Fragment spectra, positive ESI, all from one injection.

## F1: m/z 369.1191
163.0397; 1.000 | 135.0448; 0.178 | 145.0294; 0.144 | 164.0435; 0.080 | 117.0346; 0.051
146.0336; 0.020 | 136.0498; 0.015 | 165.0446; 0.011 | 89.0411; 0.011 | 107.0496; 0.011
Likely formula C17H20O9 ([M+H]+, ion C17H21O9+). Class: Cinnamic acids and derivatives. Confidence 0.99. tR 3.0 min.
Possible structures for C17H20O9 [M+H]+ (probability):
- Methyl chlorogenate, COC(=O)C1(O)CC(O)C(O)C(OC(=O)C=Cc2ccc(O)c(O)c2)C1 0.30
- Methyl-4-O-caffeoylquinate, COC(=O)C1(O)CC(O)C(OC(=O)C=Cc2ccc(O)c(O)c2)C(O)C1 0.11
- 3-O-caffeoyl-1-methylquinic acid, COC1(C(=O)O)CC(O)C(O)C(OC(=O)C=Cc2ccc(O)c(O)c2)C1 0.07
- COC1(C(=O)O)CC(O)C(OC(=O)C=Cc2ccc(O)c(O)c2)C(O)C1 0.03
- COC1(C(=O)O)CCC(OC(=O)C=Cc2ccc(O)c(O)c2)C(O)C1O 0.03
- not listed 0.46

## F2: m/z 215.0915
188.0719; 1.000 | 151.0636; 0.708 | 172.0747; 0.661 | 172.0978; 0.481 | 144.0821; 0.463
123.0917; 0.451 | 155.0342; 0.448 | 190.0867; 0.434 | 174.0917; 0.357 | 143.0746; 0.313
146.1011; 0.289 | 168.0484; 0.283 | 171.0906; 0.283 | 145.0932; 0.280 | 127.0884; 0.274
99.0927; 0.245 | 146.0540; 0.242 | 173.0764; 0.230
By mass alone: 99.0927 C5H11N2+. No confident formula. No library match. tR 0.6 min.

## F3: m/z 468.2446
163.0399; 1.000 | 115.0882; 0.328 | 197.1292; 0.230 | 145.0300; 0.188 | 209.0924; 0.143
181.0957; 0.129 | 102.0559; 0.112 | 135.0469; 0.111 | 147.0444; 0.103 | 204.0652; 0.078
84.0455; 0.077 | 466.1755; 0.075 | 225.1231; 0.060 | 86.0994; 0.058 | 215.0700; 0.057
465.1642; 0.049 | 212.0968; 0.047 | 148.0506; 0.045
By mass alone: 115.0882 C5H11N2O+, 102.0559 C4H8NO2+, 84.0455 C4H6NO+. No confident formula. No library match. tR 3.2 min.

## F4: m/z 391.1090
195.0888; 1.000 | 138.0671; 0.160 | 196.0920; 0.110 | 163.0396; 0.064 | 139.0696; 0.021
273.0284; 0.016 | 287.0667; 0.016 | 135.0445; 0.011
Candidate ion formulas, none certain: C17H19N4O5S+ 0.38. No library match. tR 2.1 min.

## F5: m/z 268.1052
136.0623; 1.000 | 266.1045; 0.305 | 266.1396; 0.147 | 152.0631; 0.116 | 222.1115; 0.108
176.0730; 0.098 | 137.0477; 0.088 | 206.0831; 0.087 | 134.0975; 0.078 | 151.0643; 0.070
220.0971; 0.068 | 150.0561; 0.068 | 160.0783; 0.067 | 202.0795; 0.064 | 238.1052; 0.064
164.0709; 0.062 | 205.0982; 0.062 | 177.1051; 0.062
Neutral losses: C5H8O4 to 136.0623. [M+H]+ of C10H13N5O4; a weak lead is Adenosine, Nc1ncnc2c1ncn2C1OC(CO)C(O)C1O or something close to it. Confidence 0.67. tR 0.4 min.
Possible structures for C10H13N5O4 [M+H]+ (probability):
- Adenosine, Nc1ncnc2c1ncn2C1OC(CO)C(O)C1O 0.22
- 2-(hydroxymethyl)-5-(2-imino-1H-purin-9-yl)oxolane-3,4-diol, N=c1nc2c(c[nH]1)ncn2C1OC(CO)C(O)C1O 0.03
- not listed 0.75

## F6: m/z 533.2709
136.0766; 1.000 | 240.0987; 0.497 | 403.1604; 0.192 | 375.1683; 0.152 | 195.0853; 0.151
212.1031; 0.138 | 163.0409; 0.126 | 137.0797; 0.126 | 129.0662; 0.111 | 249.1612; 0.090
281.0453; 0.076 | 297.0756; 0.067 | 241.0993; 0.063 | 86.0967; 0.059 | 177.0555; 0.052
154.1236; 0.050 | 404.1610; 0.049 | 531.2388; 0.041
Tentative composition C25H37N6O7+. Confidence 0.66. tR 3.3 min.

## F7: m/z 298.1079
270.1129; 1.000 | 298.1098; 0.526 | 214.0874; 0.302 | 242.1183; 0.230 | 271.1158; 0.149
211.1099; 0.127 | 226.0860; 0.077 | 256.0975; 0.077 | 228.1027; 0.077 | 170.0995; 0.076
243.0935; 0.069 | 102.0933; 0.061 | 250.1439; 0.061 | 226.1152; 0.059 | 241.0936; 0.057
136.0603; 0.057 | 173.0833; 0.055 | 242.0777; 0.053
Reads as metal adduct ion. Confidence 0.55. tR 0.8 min.

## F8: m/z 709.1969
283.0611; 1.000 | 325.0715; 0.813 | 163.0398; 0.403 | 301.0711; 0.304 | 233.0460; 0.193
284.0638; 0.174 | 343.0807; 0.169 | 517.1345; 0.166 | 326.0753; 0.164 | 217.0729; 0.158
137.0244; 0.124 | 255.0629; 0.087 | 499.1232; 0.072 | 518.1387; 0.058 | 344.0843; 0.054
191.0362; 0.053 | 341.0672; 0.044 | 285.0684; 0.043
Assigned ions: 325.0715 C18H13O6+, 301.0711 C16H13O6+, 283.0611 C16H11O5+, 163.0398 C9H7O3+. Likely formula C32H36O18 ([M+H]+, ion C32H37O18+). Confidence 0.84. tR 2.9 min.

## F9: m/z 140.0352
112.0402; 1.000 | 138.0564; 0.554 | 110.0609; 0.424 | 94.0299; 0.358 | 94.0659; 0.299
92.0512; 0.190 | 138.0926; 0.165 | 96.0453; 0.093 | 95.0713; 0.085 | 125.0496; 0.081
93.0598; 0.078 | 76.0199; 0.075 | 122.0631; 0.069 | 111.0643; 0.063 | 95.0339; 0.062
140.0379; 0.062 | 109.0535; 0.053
Neutral losses: CO to 112.0402, CH2O2 to 94.0299. Likely formula C6H5NO3 ([M+H]+, ion C6H6NO3+). tR 0.4 min.

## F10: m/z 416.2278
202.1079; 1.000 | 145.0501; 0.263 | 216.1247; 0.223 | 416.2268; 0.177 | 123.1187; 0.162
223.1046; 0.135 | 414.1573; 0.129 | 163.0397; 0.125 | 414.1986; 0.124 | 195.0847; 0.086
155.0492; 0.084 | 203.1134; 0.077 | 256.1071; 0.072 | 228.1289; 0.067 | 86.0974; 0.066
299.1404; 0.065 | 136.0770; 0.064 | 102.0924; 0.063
Likely formula C20H33NO8 ([M+H]+, ion C20H34NO8+). A better scan would help confirm this. Confidence 0.84. tR 3.4 min.

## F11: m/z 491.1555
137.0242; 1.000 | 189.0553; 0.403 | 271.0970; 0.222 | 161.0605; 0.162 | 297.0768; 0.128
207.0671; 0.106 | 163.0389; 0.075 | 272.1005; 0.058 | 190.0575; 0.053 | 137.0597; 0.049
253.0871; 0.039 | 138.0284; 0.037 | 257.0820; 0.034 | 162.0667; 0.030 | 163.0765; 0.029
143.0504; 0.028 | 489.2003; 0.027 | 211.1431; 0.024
Tentative composition C24H27O11+. Confidence 0.75. tR 3.4 min.

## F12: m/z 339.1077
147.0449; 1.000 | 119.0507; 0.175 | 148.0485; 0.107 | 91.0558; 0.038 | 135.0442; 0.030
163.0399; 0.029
Peaks explained: 147.0449 C9H7O2+, 119.0507 C8H7O+. [M+H]+ of C16H18O8; a weak lead is 4-P-Coumaroylquinic acid, O=C(C=Cc1ccc(O)cc1)OC1C(O)CC(O)(C(=O)O)CC1O or something close to it. Confidence 0.58. tR 1.5 min.
Possible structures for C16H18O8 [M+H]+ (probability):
- O=C(C=Cc1ccc(O)cc1)OC1CC(O)(C(=O)O)CC(O)C1O 0.30
- 4-P-Coumaroylquinic acid, O=C(C=Cc1ccc(O)cc1)OC1C(O)CC(O)(C(=O)O)CC1O 0.12
- not listed 0.58

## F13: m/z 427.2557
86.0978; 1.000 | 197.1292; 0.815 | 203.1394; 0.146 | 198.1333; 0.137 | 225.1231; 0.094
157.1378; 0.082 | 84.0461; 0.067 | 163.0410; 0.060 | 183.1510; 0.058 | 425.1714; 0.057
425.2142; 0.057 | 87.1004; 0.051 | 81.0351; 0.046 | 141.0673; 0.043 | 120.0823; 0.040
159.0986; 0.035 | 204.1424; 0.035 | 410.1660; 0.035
Likely formula C20H34N4O6 ([M+H]+, ion C20H35N4O6+). Confidence 0.80. tR 4.0 min.
Possible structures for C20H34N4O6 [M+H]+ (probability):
- CC(C)CC(NC(=O)C(CC(C)C)NC(=O)C1CCC(=O)N1)C(=O)NC(C)C(=O)O (in silico) 0.07
- CCC(C)C(NC(=O)C1CCC(=O)N1)C(=O)NC(C(=O)NC(C)C(=O)O)C(C)CC (in silico) 0.05
- CCC(C)C(NC(=O)C1CCC(=O)N1)C(=O)NC(CC(C)C)C(=O)NC(C)C(=O)O (in silico) 0.03
- not listed 0.85

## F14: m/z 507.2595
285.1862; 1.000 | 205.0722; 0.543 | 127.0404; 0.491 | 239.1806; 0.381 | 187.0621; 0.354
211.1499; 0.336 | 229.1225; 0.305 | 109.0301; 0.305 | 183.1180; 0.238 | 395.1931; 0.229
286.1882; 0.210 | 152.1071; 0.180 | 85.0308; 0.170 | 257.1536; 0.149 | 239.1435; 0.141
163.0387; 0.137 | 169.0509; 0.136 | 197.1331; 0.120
Fragment formulas: 285.1862 C19H25O2+, 239.1806 C18H23+, 211.1499 C16H19+, 205.0722 C8H13O6+, 187.0621 C8H11O5+, 127.0404 C6H7O3+. Likely formula C27H38O9 ([M+H]+, ion C27H39O9+). Confidence 0.72. tR 4.3 min.

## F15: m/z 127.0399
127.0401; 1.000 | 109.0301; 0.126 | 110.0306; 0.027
Neutral losses: H2O to 109.0301. Tentative composition C6H7O3+. A better scan would help confirm this. Confidence 0.85. tR 0.8 min.

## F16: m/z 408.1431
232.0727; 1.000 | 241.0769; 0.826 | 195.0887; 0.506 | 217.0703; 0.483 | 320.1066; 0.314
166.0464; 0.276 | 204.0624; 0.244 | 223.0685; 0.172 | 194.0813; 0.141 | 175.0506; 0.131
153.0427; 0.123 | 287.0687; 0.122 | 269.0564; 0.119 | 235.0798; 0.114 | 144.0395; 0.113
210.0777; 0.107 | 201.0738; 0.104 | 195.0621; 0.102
Candidate ion formulas, none certain: C18H22N3O8+ 0.10. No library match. tR 2.1 min.

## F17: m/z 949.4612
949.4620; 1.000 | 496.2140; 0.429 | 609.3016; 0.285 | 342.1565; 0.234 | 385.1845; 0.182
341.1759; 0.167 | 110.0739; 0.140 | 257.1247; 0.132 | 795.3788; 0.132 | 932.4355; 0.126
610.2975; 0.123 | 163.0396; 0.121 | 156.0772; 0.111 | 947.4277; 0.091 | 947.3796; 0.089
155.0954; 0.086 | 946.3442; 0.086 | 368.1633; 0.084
Neutral losses: NH3 to 932.4355. By mass alone: 156.0772 C6H10N3O2+. No confident formula. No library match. tR 3.6 min.

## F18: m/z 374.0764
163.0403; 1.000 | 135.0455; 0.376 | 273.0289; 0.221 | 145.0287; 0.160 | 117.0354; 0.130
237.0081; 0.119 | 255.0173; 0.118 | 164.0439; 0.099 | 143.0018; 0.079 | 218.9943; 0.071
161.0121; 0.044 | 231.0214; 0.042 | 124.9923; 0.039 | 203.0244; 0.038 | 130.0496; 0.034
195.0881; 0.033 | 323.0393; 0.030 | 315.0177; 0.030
Candidate ion formulas, none certain: C13H17N3O8P+ 0.42; C14H17ClN3O7+ 0.09. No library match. tR 2.3 min.

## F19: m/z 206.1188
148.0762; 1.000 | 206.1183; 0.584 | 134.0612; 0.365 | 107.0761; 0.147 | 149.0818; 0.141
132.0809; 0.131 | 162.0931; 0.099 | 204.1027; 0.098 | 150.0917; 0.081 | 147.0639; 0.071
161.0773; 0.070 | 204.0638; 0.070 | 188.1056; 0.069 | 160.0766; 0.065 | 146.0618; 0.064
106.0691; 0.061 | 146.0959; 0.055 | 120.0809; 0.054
Likely formula C12H15NO2 ([M+H]+, ion C12H16NO2+). Confidence 0.79. tR 0.8 min.

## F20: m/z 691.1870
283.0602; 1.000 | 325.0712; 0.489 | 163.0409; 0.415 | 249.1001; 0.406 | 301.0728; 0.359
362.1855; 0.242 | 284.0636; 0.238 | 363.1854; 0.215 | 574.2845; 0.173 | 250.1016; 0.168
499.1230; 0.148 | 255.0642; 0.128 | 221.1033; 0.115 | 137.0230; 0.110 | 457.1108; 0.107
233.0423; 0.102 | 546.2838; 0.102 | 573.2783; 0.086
Tentative composition C32H35O17+. Confidence 0.59. tR 3.3 min.

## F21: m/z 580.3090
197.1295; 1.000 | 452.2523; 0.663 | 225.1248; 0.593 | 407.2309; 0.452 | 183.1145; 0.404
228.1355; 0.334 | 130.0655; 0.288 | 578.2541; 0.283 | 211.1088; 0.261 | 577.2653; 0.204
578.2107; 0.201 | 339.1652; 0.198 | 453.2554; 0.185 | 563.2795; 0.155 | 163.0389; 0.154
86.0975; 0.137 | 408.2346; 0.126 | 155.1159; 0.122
By mass alone: 130.0655 C9H8N+, 86.0975 C5H12N+. Possible markers: 130.0655 (indole methylene). No confident formula. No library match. tR 4.1 min.

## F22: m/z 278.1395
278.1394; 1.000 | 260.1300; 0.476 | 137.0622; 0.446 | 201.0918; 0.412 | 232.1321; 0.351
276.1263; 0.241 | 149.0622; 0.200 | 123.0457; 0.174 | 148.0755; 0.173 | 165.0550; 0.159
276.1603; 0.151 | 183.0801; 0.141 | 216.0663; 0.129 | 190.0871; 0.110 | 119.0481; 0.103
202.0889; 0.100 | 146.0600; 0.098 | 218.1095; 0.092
Neutral losses: H2O to 260.1300. The ion is C15H20NO4+. A better scan would help confirm this. tR 0.5 min.

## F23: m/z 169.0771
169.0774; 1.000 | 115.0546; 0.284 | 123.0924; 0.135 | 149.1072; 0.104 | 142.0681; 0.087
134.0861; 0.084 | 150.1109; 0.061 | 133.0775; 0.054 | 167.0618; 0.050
Likely formula C11H8N2 ([M+H]+, ion C11H9N2+). tR 3.0 min.

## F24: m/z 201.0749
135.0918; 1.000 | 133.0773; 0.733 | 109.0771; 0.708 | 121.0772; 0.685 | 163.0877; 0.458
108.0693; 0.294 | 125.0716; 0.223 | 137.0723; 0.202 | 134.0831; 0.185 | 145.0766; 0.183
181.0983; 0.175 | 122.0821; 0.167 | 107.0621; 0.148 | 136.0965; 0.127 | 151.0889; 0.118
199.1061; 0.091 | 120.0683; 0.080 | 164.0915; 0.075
By mass alone: 109.0771 C6H9N2+. No confident formula. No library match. tR 0.5 min.

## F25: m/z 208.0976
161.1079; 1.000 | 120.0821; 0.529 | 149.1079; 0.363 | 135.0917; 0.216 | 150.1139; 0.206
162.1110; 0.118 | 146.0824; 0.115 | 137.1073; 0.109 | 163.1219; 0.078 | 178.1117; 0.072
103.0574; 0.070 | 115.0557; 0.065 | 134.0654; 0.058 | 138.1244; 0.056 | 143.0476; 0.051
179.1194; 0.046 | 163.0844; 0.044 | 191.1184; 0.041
The ion is C11H14NO3+. Some main peaks are unassigned, so the spectrum may be mixed. tR 3.4 min.

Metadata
Source given for the study: food metagenome
Mass spectrometer: maXis
Study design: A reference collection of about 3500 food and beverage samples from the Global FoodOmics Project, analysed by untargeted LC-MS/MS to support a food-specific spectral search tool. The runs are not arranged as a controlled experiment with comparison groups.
Material: food and beverage
Method: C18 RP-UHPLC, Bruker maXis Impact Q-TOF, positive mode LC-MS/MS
Extract: ethanol
Study: Global Foodomics dataset 3500
Keywords: food
